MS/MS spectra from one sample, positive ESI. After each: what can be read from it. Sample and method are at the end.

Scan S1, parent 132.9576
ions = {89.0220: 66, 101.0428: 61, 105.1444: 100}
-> Reads as inorganic or metal-containing ion. This scan alone may not settle the call. It comes off at 641 s.

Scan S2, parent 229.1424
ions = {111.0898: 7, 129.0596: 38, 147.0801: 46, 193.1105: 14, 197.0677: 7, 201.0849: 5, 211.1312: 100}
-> Mass differences fit H2O to 211.1312. C12H21O4+; most likely C12H20O4 as [M+H]+. No structure assigned. It comes off at 641 s.

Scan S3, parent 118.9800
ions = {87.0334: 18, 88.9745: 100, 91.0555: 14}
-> Reads as inorganic or metal-containing ion. This scan alone may not settle the call. It comes off at 642 s.

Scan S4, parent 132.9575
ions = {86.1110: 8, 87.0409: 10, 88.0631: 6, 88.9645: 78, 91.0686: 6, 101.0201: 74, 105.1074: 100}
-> Reads as inorganic or metal-containing ion. This scan alone may not settle the call. It comes off at 642 s.

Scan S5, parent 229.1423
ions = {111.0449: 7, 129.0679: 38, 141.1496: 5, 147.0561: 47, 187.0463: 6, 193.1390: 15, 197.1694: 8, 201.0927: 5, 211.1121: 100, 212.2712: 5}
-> The ion is C12H21O4+. This scan alone may not settle the call. Much of the strong signal is not assigned to this ion. It comes off at 642 s.

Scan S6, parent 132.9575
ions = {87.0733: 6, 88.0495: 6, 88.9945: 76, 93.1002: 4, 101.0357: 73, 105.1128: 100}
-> Reads as inorganic or metal-containing ion. This scan alone may not settle the call. It comes off at 643 s.

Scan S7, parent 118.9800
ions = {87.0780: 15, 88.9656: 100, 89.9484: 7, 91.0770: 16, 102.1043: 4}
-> Reads as inorganic or metal-containing ion. This scan alone may not settle the call. It comes off at 643 s.

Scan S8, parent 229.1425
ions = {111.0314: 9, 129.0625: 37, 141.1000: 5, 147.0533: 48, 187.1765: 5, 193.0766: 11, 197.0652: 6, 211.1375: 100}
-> Tentative composition C12H21O4+. This scan alone may not settle the call. Much of the strong signal is not assigned to this ion. It comes off at 643 s.

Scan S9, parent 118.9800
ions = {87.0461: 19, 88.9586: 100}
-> Reads as inorganic or metal-containing ion. This scan alone may not settle the call. It comes off at 644 s.

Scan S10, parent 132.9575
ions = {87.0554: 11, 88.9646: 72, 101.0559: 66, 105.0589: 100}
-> Reads as inorganic or metal-containing ion. This scan alone may not settle the call. It comes off at 644 s.

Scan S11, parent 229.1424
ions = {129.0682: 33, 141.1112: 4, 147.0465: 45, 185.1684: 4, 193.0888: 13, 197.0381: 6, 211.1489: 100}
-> Tentative composition C12H21O4+. This scan alone may not settle the call. Much of the strong signal is not assigned to this ion. It comes off at 644 s.

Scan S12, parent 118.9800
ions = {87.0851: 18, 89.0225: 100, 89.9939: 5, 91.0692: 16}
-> Reads as inorganic or metal-containing ion. This scan alone may not settle the call. It comes off at 645 s.

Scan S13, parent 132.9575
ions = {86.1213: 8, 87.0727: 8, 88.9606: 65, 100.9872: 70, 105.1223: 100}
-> Reads as inorganic or metal-containing ion. This scan alone may not settle the call. It comes off at 645 s.

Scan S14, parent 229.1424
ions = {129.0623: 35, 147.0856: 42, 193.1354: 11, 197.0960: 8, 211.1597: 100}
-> Tentative composition C12H21O4+. This scan alone may not settle the call. Much of the strong signal is not assigned to this ion. It comes off at 645 s.

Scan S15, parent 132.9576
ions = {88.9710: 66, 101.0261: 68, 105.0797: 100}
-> Reads as inorganic or metal-containing ion. This scan alone may not settle the call. It comes off at 646 s.

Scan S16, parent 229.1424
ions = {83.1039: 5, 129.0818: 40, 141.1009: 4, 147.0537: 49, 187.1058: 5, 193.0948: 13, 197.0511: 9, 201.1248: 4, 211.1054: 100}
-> Tentative composition C12H21O4+. This scan alone may not settle the call. Much of the strong signal is not assigned to this ion. It comes off at 646 s.

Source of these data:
Sample origin: Homo sapiens
Acquired on: LTQ Orbitrap Velos (Thermo Scientific)
Material: maternal plasma
Study: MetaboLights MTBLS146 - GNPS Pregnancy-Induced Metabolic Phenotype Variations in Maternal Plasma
